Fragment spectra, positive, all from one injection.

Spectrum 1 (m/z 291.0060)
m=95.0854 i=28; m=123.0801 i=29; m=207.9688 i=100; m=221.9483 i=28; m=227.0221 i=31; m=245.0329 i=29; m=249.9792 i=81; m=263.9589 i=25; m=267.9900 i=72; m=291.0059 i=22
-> Reads as metal adduct ion. Elutes at 63 s.

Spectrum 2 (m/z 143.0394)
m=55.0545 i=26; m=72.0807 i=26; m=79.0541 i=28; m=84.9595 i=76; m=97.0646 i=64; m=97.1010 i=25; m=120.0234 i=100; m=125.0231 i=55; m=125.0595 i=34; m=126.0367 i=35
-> Low-mass fragments fit 97.0646 C6H9O+, 79.0541 C6H7+. No confident formula. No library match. Elutes at 61 s.

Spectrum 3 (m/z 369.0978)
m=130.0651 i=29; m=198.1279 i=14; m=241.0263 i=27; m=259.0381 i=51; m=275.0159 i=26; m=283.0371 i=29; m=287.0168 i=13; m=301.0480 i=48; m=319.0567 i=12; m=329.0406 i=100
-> Low-mass fragments fit 130.0651 C9H8N+. No confident formula. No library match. Elutes at 61 s.

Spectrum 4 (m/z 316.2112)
m=85.0647 i=4 C5H9O+; m=102.0912 i=9 C5H12NO+; m=115.0387 i=3 C5H7O3+; m=116.1068 i=3 C6H14NO+; m=123.1166 i=5 C9H15+; m=159.0649 i=14 C7H11O4+; m=176.0914 i=18 C7H14NO4+; m=216.1227 i=66 C10H18NO4+; m=217.1261 i=4; m=316.2110 i=100 C16H30NO5+ precursor
-> Tentatively COC(=O)CCC(=O)OCCN1C(C)(C)CC(O)CC1(C)C (C16H29NO5, [M+H]+). Elutes at 60 s.
Ranked candidates for C16H29NO5 [M+H]+: COC(=O)CCC(=O)OCCN1C(C)(C)CC(O)CC1(C)C: 66% | C=C(CC(=O)OC)OOCCN1C(C)(C)CC(O)CC1(C)C: 6% | COC(=O)CCC(=O)OCCN1C(C)(C)CCC(O)C1(C)C: 3% | not listed: 25%

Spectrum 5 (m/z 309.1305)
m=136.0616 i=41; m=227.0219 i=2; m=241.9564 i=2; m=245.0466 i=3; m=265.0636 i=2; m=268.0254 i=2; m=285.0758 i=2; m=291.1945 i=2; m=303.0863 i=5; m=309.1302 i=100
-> Tentative composition C14H22NaO6+. Another ion of the same compound would help confirm this. Elutes at 61 s.

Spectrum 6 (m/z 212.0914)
m=57.0701 i=100 C4H9+; m=70.0651 i=14 C4H8N+; m=85.0647 i=14 C5H9O+; m=128.0340 i=12 C5H6NO3+; m=141.1020 i=26; m=151.0724 i=48; m=163.0725 i=13; m=170.0809 i=16 C8H12NO3+; m=171.0649 i=20 C8H11O4+; m=171.1124 i=17
-> Likely formula C10H13NO4 ([M+H]+, ion C10H14NO4+). Elutes at 60 s.

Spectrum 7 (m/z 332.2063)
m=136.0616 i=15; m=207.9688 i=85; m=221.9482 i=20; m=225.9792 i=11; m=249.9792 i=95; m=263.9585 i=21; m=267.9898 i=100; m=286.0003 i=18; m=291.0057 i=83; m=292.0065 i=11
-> Tentative composition C16H30NO6+. This scan alone may not settle the call. Some main peaks are unassigned, so the spectrum may be mixed. Elutes at 60 s.

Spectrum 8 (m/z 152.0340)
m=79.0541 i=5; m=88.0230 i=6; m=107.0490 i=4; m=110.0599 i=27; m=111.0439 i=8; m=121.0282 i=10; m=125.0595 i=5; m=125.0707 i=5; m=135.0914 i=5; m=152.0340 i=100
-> Ion formula C7H6NO3+; adduct and structure open. Another ion of the same compound would help confirm this. Elutes at 62 s.

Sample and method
Organism: Alternaria
Mass spectrometer: Q Exactive
Preparation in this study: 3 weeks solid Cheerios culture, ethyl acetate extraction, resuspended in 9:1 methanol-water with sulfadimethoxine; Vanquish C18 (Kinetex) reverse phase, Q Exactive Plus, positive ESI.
Extract: ethyl acetate
Method: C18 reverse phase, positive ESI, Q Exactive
Time: 3 weeks
Material: fungal culture extract
Project: Chemical and Genetic Fungal Diversity
Accession: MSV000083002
